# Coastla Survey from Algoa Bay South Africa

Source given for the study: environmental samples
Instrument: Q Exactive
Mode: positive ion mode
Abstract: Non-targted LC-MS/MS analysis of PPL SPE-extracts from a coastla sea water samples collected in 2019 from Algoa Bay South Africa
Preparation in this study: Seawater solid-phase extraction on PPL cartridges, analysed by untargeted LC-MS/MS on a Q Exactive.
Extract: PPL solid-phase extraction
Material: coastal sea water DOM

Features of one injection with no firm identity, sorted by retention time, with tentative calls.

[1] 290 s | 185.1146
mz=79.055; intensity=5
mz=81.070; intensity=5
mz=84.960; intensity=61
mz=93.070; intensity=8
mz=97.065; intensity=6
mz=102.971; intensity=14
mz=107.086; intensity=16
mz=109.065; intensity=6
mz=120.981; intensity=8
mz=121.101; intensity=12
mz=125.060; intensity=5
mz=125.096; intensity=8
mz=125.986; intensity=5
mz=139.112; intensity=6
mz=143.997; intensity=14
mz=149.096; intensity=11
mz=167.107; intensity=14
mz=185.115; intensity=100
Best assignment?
Low-mass fragments fit 125.060 C7H9O2+, 109.065 C7H9O+. No confident formula. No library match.

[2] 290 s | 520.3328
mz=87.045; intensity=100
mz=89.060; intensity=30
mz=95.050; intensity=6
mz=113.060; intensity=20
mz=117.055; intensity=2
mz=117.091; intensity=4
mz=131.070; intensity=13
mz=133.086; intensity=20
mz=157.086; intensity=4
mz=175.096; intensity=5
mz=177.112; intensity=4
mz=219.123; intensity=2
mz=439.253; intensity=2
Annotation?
[M+NH4]+ of C22H46O12; best candidate, uncertain: undecaethylene glycol, OCCOCCOCCOCCOCCOCCOCCOCCOCCOCCOCCO. Likely class: Organooxygen compounds. Confidence 0.55.
Assigned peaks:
- 175.096 C8H15O4+
- 157.086 C8H13O3+
- 133.086 C6H13O3+
- 131.070 C6H11O3+
- 113.060 C6H9O2+
- 95.050 C6H7O+
- 89.060 C4H9O2+
- 87.045 C4H7O2+
Ranked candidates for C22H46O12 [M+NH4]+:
- 0.55 undecaethylene glycol, OCCOCCOCCOCCOCCOCCOCCOCCOCCOCCOCCO
- 0.45 other

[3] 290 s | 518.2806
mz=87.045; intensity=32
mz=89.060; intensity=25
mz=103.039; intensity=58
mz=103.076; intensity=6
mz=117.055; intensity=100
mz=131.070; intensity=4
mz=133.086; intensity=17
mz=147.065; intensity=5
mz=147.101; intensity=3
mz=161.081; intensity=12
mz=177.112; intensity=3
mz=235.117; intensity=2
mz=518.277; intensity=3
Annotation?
[M+NH4]+ of C21H40O13; best candidate, uncertain: COC(=O)COCCOCCOCCOCCOCCOCCOCCOCCOCC(=O)O. Likely class: Carboxylic acids and derivatives. Confidence 0.67.
Assigned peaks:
- 518.277 C21H44NO13+ (precursor)
- 161.081 C7H13O4+
- 147.065 C6H11O4+
- 133.086 C6H13O3+
- 131.070 C6H11O3+
- 117.055 C5H9O3+
- 103.076 C5H11O2+
- 103.039 C4H7O3+
- 89.060 C4H9O2+
- 87.045 C4H7O2+
Ranked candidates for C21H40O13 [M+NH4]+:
- 0.67 COC(=O)COCCOCCOCCOCCOCCOCCOCCOCCOCC(=O)O
- 0.33 other

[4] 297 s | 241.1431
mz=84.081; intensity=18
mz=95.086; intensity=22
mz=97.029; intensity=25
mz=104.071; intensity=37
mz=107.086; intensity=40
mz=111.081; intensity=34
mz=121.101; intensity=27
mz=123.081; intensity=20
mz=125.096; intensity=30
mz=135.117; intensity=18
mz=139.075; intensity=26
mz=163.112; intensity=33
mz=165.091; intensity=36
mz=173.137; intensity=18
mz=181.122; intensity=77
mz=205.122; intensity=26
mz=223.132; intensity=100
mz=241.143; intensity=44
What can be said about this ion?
Mass differences fit H2O to 223.132, 2 H2O to 205.122, C2H4O2 to 181.122, C6H10O4 to 95.086. Low-mass fragments fit 135.117 C10H15+, 125.096 C8H13O+, 123.081 C8H11O+, 121.101 C9H13+, 111.081 C7H11O+, 107.086 C8H11+, 104.071 C4H10NO2+, 97.029 C5H5O2+, 95.086 C7H11+, 84.081 C5H10N+. Commonly read as 84.081 (lysine or pipecolate immonium), though other structures fit. No confident formula. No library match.

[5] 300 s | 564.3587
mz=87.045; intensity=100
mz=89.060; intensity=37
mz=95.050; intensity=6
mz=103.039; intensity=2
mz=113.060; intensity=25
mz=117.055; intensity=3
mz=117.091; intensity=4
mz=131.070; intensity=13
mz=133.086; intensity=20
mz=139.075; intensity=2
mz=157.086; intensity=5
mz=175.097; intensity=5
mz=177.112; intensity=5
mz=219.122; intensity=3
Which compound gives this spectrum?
Likely dodecaethylene glycol, OCCOCCOCCOCCOCCOCCOCCOCCOCCOCCOCCOCCO (C24H50O13, [M+NH4]+). Likely class: Organooxygen compounds. Confidence 0.86.
Assigned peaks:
- 177.112 C8H17O4+ (piece *CCOCCOCCOCCO)
- 175.097 C8H15O4+
- 157.086 C8H13O3+
- 133.086 C6H13O3+ (piece *CCOCCOCCO)
- 131.070 C6H11O3+
- 113.060 C6H9O2+
- 95.050 C6H7O+
- 89.060 C4H9O2+ (piece *CCOCCO)
- 87.045 C4H7O2+
Ranked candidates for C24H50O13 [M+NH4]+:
- 0.86 dodecaethylene glycol, OCCOCCOCCOCCOCCOCCOCCOCCOCCOCCOCCOCCO
- 0.14 other

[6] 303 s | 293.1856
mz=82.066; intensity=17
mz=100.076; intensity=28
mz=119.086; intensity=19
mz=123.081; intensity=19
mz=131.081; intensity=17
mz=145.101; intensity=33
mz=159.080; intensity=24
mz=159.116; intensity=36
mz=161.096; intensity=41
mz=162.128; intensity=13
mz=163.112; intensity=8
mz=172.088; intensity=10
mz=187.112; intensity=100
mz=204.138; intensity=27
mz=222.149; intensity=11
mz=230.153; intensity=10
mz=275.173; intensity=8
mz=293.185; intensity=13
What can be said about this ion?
Ion formula probably C16H25N2O3+. Confidence 0.82.
Assigned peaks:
- 293.185 C16H25N2O3+ (precursor)
- 222.149 C13H20NO2+
- 204.138 C13H18NO+
- 187.112 C13H15O+
- 163.112 C11H15O+
- 162.128 C11H16N+
- 161.096 C11H13O+
- 159.116 C12H15+
- 159.080 C11H11O+
- 145.101 C11H13+
- 131.081 C5H11N2O2+
- 123.081 C8H11O+
- 119.086 C9H11+
- 100.076 C5H10NO+
- 82.066 C5H8N+

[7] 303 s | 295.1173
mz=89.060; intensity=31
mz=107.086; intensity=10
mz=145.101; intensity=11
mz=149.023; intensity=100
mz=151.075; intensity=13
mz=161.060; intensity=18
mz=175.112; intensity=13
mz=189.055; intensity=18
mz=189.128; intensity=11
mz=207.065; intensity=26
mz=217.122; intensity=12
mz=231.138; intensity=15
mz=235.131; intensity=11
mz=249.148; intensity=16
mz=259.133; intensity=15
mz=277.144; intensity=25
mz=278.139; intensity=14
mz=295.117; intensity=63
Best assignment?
Likely formula C15H18O6 ([M+H]+, ion C15H19O6+). Confidence 0.84.
Assigned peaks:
- 295.117 C15H19O6+ (precursor)
- 207.065 C11H11O4+
- 189.128 C13H17O+
- 189.055 C11H9O3+
- 175.112 C12H15O+
- 161.060 C10H9O2+
- 151.075 C9H11O2+
- 149.023 C8H5O3+
- 145.101 C11H13+
- 107.086 C8H11+
- 89.060 C4H9O2+

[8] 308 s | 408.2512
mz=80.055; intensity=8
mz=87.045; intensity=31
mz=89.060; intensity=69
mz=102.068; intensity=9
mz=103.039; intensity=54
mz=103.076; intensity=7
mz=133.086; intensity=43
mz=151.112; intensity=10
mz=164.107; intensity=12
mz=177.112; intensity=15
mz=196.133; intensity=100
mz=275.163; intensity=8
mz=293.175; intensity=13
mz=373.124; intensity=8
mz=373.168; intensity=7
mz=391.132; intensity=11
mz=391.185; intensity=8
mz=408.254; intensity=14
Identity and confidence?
Low-mass fragments fit 164.107 C10H14NO+, 151.112 C10H15O+, 133.086 C6H13O3+, 103.076 C5H11O2+, 103.039 C4H7O3+, 89.060 C4H9O2+, 87.045 C4H7O2+. Commonly read as 133.086 (polyethylene glycol unit), 89.060 (polyethylene glycol unit), though other structures fit. Candidate ion formulas, none certain: C19H39NO6P+ (73% of fragment height). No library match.

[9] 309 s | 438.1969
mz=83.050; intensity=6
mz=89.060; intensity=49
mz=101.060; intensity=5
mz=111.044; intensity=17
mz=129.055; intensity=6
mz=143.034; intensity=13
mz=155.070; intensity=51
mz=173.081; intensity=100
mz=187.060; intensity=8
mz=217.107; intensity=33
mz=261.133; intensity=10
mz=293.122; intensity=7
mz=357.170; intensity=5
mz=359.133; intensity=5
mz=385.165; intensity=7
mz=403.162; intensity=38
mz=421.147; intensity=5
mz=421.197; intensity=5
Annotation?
Mass differences fit H2O + NH3 to 403.162. Low-mass fragments fit 155.070 C8H11O3+, 129.055 C6H9O3+, 111.044 C6H7O2+, 89.060 C4H9O2+, 83.050 C5H7O+. Commonly read as 89.060 (polyethylene glycol unit), though other structures fit. No confident formula. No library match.

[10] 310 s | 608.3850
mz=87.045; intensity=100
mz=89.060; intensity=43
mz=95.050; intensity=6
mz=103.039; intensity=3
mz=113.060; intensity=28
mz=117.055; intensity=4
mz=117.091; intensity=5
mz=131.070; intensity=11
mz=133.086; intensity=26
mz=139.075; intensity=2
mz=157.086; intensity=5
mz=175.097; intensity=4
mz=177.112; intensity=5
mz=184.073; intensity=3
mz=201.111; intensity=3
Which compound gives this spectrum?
Likely HO-PEG13-OH, OCCOCCOCCOCCOCCOCCOCCOCCOCCOCCOCCOCCOCCO (C26H54O14, [M+NH4]+). Likely class: Organooxygen compounds. Confidence 0.79.
Assigned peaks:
- 177.112 C8H17O4+ (piece *CCOCCOCCOCCO)
- 175.097 C8H15O4+
- 157.086 C8H13O3+
- 133.086 C6H13O3+ (piece *CCOCCOCCO)
- 131.070 C6H11O3+
- 117.091 C6H13O2+
- 117.055 C5H9O3+
- 113.060 C6H9O2+
- 95.050 C6H7O+
- 89.060 C4H9O2+ (piece *CCOCCO)
- 87.045 C4H7O2+
Ranked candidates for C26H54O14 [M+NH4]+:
- 0.79 HO-PEG13-OH, OCCOCCOCCOCCOCCOCCOCCOCCOCCOCCOCCOCCOCCO
- 0.21 other

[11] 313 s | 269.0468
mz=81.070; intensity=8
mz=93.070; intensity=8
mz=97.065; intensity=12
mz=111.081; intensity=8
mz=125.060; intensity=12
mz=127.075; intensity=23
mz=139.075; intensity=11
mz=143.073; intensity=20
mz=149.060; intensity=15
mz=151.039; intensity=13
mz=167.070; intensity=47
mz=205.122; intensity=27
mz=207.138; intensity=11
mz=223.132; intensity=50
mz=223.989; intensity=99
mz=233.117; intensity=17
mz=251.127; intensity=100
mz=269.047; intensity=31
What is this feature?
Mass differences fit C2H7N to 223.989. Low-mass fragments fit 151.039 C8H7O3+, 127.075 C7H11O2+, 125.060 C7H9O2+, 111.081 C7H11O+, 97.065 C6H9O+, 93.070 C7H9+, 81.070 C6H9+. No confident formula. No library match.

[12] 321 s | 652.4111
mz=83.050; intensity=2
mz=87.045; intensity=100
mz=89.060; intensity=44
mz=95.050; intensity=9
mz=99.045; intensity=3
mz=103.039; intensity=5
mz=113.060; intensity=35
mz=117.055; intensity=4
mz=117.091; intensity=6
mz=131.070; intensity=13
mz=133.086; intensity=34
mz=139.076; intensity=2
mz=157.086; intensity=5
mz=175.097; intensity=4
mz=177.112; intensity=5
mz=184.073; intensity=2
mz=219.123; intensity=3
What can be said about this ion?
[M+NH4]+ of C28H58O15; best candidate, uncertain: HO-PEG14-OH, OCCOCCOCCOCCOCCOCCOCCOCCOCCOCCOCCOCCOCCOCCO. Likely class: Organooxygen compounds. Confidence 0.69.
Assigned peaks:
- 177.112 C8H17O4+
- 175.097 C8H15O4+
- 157.086 C8H13O3+
- 133.086 C6H13O3+
- 131.070 C6H11O3+
- 117.091 C6H13O2+
- 113.060 C6H9O2+
- 103.039 C4H7O3+
- 95.050 C6H7O+
- 89.060 C4H9O2+
- 87.045 C4H7O2+
Ranked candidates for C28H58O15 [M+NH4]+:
- 0.69 HO-PEG14-OH, OCCOCCOCCOCCOCCOCCOCCOCCOCCOCCOCCOCCOCCOCCO
- 0.31 other

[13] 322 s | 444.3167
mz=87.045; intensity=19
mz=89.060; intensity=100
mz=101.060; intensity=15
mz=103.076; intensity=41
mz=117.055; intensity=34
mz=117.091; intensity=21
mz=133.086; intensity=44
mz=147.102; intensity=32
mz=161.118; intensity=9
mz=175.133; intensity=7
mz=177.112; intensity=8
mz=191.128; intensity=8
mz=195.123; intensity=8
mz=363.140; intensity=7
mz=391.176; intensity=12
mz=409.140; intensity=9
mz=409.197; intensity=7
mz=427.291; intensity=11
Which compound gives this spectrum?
Likely formula C20H42O9 ([M+NH4]+, ion C20H46NO9+). Likely class: Organooxygen compounds. Confidence 0.89.
Assigned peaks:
- 427.291 C20H43O9+
- 195.123 C8H19O5+
- 191.128 C9H19O4+
- 177.112 C8H17O4+
- 175.133 C9H19O3+
- 161.118 C8H17O3+
- 147.102 C7H15O3+
- 133.086 C6H13O3+
- 117.091 C6H13O2+
- 117.055 C5H9O3+
- 103.076 C5H11O2+
- 101.060 C5H9O2+
- 89.060 C4H9O2+
- 87.045 C4H7O2+

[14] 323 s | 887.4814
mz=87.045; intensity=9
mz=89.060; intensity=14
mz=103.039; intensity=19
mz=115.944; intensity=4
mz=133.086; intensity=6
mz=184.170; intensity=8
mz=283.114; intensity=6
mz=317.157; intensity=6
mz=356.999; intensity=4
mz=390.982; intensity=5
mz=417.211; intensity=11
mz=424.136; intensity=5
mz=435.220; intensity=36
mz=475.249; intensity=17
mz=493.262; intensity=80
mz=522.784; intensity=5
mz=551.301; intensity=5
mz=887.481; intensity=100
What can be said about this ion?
Low-mass fragments fit 133.086 C6H13O3+, 103.039 C4H7O3+, 89.060 C4H9O2+, 87.045 C4H7O2+. Commonly read as 89.060 (polyethylene glycol unit), though other structures fit. No confident formula. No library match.

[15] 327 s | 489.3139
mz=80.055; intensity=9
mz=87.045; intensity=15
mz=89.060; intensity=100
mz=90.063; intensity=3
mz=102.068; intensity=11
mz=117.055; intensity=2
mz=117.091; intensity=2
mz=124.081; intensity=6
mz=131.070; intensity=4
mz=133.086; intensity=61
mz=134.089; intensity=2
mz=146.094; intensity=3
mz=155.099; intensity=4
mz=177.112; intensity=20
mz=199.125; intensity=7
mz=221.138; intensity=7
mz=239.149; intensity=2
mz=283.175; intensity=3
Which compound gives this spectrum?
Low-mass fragments fit 133.086 C6H13O3+, 89.060 C4H9O2+, 87.045 C4H7O2+. Commonly read as 133.086 (polyethylene glycol unit), 89.060 (polyethylene glycol unit), though other structures fit. No confident formula. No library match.
